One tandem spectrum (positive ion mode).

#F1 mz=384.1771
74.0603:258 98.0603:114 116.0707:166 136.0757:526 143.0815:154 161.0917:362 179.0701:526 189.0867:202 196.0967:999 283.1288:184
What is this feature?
Ion formula probably C17H26N3O7+. Estimated probability 0.76. Eluted at 1.7 min.
Assigned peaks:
  283.1288 C13H19N2O5+
  196.0967 C10H14NO3+
  189.0867 C7H13N2O4+
  179.0701 C10H11O3+
  161.0917 C6H13N2O3+
  143.0815 C6H11N2O2+
  136.0757 C8H10NO+
  116.0707 C5H10NO2+
  98.0603 C5H8NO+
  74.0603 C3H8NO+

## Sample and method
Source given for the study: environmental samples
MS platform: Q Exactive
Sample: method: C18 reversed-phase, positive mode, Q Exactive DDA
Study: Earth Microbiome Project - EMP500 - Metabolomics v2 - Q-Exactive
